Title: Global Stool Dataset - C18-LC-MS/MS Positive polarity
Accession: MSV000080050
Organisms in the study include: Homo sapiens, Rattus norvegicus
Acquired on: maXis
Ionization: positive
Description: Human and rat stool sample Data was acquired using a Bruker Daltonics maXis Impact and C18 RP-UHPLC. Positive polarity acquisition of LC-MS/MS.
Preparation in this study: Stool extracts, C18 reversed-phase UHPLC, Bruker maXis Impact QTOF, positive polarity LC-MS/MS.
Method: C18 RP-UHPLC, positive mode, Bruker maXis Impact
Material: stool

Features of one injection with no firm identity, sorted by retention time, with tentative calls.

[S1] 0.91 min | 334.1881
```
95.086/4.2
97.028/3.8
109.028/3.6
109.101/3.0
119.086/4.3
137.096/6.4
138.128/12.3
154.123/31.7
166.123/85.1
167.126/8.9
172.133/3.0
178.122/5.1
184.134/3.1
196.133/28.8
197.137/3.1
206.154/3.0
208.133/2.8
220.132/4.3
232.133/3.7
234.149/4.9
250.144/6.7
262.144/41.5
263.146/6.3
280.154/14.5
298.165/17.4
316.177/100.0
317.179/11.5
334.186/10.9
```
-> Ion C15H28NO7+, likely [M+H]+ of C15H27NO7; structure open. Estimated probability 0.91.
Peaks:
  95.086 C7H11+
  119.086 C9H11+
  137.096 C9H13O+
  138.128 C9H16N+
  154.123 C9H16NO+
  166.123 C10H16NO+
  178.122 C11H16NO+
  196.133 C11H18NO2+
  220.132 C13H18NO2+
  234.149 C14H20NO2+
  250.144 C14H20NO3+
  262.144 C15H20NO3+
  280.154 C15H22NO4+
  298.165 C15H24NO5+
  334.186 C15H28NO7+ (precursor)

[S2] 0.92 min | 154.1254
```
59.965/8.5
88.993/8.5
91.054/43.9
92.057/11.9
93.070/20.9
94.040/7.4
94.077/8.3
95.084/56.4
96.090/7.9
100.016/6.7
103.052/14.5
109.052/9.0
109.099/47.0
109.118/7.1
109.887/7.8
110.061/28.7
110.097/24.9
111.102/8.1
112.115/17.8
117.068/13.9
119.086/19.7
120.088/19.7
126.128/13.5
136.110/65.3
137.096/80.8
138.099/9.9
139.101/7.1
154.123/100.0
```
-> Ion formula C9H16NO+; adduct and structure open. Estimated probability 0.92.
Possible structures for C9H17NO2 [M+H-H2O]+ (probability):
  gabapentin, NCC1(CC(=O)O)CCCCC1 0.24
  other 0.76
Peaks:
  91.054 C7H7+
  93.070 C7H9+
  95.084 C7H11+
  110.061 C6H8NO+
  110.097 C7H12N+
  126.128 C8H16N+
  137.096 C9H13O+
  154.123 C9H16NO+ (precursor)

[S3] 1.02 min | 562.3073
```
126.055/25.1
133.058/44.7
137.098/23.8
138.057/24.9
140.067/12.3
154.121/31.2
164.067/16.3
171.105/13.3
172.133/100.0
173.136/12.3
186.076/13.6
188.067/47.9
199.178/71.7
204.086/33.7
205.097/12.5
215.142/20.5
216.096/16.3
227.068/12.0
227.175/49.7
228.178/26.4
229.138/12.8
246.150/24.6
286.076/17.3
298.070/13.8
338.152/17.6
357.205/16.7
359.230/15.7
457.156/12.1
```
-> Fragments with one fitting formula: 126.055 C6H8NO2+. Formula: undetermined. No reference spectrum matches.

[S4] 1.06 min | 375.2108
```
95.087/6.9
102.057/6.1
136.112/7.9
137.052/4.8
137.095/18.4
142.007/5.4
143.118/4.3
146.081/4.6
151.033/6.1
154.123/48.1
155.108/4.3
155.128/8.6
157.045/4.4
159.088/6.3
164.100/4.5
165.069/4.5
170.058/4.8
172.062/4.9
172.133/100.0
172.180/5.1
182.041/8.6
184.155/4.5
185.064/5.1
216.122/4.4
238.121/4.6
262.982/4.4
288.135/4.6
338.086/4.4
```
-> Fragments with one fitting formula: 172.180 C9H22N3+, 172.133 C9H18NO2+, 154.123 C9H16NO+, 136.112 C9H14N+. Formula: undetermined. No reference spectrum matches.

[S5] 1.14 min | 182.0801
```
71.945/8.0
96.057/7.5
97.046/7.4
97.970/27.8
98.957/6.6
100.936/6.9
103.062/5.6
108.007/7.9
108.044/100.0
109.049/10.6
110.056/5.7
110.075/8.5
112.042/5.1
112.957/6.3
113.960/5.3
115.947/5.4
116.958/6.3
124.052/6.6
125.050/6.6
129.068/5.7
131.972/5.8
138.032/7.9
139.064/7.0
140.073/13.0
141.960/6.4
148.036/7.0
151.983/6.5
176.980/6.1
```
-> Ion C9H12NO3+, likely [M+H]+ of C9H11NO3; structure open. A better scan would help confirm this. Estimated probability 0.87.
Peaks:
  108.044 C6H6NO+

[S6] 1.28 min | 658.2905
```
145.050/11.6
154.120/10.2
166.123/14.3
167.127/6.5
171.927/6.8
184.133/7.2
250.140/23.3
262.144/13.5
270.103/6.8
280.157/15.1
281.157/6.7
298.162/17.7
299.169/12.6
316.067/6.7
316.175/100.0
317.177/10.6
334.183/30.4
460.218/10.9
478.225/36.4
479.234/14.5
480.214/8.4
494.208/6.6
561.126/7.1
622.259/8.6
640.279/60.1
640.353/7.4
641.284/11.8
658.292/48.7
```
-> Ion C27H48NO17+, likely [M+H]+ of C27H47NO17; structure open. Estimated probability 0.88.
Peaks:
  184.133 C10H18NO2+
  262.144 C15H20NO3+
  299.169 C12H27O8+
  316.067 C12H14NO9+
  316.175 C15H26NO6+
  460.218 C21H34NO10+
  494.208 C17H36NO15+
  640.279 C27H46NO16+
  658.292 C27H48NO17+ (precursor)

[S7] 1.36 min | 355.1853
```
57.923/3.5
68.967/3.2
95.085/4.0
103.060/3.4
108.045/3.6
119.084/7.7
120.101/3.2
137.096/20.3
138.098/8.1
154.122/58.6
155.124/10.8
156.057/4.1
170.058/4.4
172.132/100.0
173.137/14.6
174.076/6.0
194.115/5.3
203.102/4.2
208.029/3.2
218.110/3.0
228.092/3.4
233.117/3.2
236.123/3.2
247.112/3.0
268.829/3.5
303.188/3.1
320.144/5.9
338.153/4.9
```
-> Candidate ion formulas, none certain: C17H27N2O6+ (score 0.17, explains 56%). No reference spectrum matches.

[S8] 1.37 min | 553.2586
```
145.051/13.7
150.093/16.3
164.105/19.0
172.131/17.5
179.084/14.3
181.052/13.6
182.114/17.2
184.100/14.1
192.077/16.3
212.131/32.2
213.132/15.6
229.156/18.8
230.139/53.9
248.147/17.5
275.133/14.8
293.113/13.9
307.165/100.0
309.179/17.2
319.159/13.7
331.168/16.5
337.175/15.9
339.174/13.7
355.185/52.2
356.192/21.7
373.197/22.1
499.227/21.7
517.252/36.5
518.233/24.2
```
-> Losses from the precursor: 3 H2O to 499.227, C6H12O6 to 373.197. Formula: undetermined. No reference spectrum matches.

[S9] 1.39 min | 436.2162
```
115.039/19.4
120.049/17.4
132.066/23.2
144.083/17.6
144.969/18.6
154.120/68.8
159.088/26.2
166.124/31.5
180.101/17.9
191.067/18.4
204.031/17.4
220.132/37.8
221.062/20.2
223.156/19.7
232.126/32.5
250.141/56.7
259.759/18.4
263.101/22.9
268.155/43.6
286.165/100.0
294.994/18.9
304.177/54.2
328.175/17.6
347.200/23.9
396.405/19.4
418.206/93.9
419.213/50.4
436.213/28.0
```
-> Losses from the precursor: H2O to 418.206. Fragments with one fitting formula: 132.066 C5H10NO3+, 115.039 C5H7O3+. Formula: undetermined. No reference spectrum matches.

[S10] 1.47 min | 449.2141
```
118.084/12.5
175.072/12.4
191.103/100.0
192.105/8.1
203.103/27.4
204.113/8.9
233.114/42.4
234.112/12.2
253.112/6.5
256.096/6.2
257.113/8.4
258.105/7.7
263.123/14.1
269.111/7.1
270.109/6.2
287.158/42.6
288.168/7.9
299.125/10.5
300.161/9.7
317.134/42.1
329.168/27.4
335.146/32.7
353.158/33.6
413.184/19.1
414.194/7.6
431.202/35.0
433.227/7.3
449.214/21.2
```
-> Best ion formula, uncertain: C20H29N6O6+. Estimated probability 0.59.
Possible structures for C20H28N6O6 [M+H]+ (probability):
  O=C(CNc1nc(NC2CC2)c2ncn(C3C=CC(CO)C3)c2n1)C(O)C(O)C(O)CO (in silico) 0.12
  other 0.88
Peaks:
  175.072 C7H7N6+
  191.103 C8H11N6+
  204.113 C11H14N3O+
  233.114 C10H13N6O+
  234.112 C13H16NO3+
  253.112 C7H17N4O6+
  256.096 C15H14NO3+
  263.123 C10H19N2O6+
  299.125 C14H15N6O2+
  317.134 C14H17N6O3+
  335.146 C14H19N6O4+
  431.202 C20H27N6O5+
  449.214 C20H29N6O6+ (precursor)

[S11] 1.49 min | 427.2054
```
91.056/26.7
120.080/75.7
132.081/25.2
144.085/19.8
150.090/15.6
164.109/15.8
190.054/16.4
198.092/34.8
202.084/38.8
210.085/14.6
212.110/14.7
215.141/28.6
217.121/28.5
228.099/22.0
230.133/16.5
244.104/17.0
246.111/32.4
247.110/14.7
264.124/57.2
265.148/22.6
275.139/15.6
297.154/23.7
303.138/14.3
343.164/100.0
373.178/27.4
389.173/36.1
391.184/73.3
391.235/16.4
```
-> Best ion formula, uncertain: C20H31N2O8+. Estimated probability 0.52.
Peaks:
  120.080 C8H10N+
  132.081 C9H10N+
  150.090 C9H12NO+
  198.092 C13H12NO+
  217.121 C14H17O2+
  228.099 C11H16O5+•
  244.104 C10H16N2O5+•
  246.111 C14H16NO3+
  247.110 C18H15O+
  264.124 C14H18NO4+
  275.139 C15H19N2O3+
  297.154 C12H25O8+
  343.164 C19H23N2O4+
  391.184 C20H27N2O6+

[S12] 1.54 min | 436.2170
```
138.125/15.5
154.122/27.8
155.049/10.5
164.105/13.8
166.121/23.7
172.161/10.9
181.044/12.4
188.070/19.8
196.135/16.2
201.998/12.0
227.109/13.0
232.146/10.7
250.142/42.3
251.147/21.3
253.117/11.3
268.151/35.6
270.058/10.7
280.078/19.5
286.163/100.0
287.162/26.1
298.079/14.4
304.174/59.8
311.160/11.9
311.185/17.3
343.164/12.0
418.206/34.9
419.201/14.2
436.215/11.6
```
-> Losses from the precursor: H2O to 418.206, C5H8O4 to 304.174. Formula: undetermined. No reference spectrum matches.

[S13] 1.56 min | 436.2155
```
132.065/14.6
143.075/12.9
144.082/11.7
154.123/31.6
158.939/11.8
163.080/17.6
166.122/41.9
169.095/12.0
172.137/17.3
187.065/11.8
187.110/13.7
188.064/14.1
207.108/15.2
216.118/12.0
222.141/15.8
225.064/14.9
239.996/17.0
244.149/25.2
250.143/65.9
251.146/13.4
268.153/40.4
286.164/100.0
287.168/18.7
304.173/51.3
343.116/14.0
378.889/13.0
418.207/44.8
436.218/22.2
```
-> Losses from the precursor: C5H8O4 to 304.173. Fragments with one fitting formula: 132.065 C5H10NO3+. Formula: undetermined. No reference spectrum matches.

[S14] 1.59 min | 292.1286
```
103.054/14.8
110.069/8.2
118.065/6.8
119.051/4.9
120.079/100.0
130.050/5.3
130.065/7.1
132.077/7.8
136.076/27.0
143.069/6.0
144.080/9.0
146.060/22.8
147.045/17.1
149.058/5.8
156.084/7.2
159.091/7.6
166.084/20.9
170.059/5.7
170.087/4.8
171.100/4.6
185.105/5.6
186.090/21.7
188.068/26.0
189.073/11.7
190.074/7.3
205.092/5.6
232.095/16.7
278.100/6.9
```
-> Ion formula C14H18N3O4+; adduct and structure open. A better scan would help confirm this.

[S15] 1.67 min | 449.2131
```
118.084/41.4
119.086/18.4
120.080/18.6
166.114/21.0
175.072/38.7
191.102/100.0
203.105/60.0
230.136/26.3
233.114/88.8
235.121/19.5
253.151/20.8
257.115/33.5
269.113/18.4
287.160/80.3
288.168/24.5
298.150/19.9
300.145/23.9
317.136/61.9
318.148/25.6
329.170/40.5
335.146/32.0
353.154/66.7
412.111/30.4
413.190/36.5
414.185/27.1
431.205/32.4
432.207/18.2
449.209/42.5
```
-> Losses from the precursor: 2 H2O to 413.190, C6H10O5 to 287.160. Fragments with one fitting formula: 120.080 C8H10N+. Commonly read as 120.080 (phenylalanine immonium), though other structures fit. Formula: undetermined. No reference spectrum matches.

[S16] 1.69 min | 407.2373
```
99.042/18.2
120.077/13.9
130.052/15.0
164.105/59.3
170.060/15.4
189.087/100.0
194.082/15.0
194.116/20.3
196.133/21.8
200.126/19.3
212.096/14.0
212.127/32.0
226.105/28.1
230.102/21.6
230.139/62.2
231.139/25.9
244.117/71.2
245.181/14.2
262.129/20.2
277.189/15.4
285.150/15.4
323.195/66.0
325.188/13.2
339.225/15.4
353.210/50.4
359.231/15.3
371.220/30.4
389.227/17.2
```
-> Best ion formula, uncertain: C18H35N2O8+. A better scan would help confirm this. Estimated probability 0.74.
Peaks:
  130.052 C8H6N2+•
  170.060 C11H8NO+
  189.087 C7H13N2O4+
  194.116 C11H16NO2+
  196.133 C11H18NO2+
  212.127 C11H18NO3+
  230.102 C10H16NO5+
  230.139 C11H20NO4+
  244.117 C11H18NO5+
  262.129 C11H20NO6+
  277.189 C16H25N2O2+
  323.195 C17H27N2O4+
  325.188 C17H27NO5+•
  389.227 C18H33N2O7+

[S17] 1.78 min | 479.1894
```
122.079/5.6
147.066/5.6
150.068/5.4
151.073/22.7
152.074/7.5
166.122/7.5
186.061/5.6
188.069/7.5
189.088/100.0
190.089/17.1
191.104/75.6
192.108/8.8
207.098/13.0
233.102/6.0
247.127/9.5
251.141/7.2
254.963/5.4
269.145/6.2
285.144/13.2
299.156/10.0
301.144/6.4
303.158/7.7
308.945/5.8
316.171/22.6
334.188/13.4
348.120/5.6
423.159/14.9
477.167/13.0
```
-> Best ion formula, uncertain: C20H27N6O8+. A better scan would help confirm this. Estimated probability 0.67.
Peaks:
  147.066 C7H7N4+
  166.122 C10H16NO+
  188.069 C11H10NO2+
  189.088 C8H9N6+
  191.104 C8H11N6+
  269.145 C8H21N4O6+
  423.159 C17H23N6O7+

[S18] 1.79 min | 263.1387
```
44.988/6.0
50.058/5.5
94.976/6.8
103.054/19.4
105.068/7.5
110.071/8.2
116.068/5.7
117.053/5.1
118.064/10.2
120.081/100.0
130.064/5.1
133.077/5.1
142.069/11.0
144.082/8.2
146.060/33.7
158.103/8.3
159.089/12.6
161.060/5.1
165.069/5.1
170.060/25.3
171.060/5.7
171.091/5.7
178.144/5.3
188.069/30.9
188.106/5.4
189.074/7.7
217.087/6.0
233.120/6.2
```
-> Ion C14H19N2O3+, likely [M+H]+ of C14H18N2O3; structure open. A better scan would help confirm this. Estimated probability 0.79.
Peaks:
  103.054 C8H7+
  118.064 C8H8N+
  120.081 C8H10N+
  130.064 C9H8N+
  146.060 C9H8NO+
  165.069 C13H9+
  170.060 C11H8NO+
  171.091 C11H11N2+
  188.069 C11H10NO2+
  188.106 C12H14NO+

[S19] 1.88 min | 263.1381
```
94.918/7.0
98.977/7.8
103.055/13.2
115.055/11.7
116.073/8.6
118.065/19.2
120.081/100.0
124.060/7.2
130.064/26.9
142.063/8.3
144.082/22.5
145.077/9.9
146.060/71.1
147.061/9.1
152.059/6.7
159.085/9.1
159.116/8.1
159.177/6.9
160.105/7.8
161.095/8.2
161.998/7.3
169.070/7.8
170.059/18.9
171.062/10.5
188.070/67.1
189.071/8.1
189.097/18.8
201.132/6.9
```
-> Ion C14H19N2O3+, likely [M+H]+ of C14H18N2O3; structure open. Estimated probability 0.80.
Peaks:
  103.055 C8H7+
  118.065 C8H8N+
  120.081 C8H10N+
  130.064 C9H8N+
  146.060 C9H8NO+
  159.116 C12H15+
  161.095 C11H13O+
  170.059 C11H8NO+
  188.070 C11H10NO2+
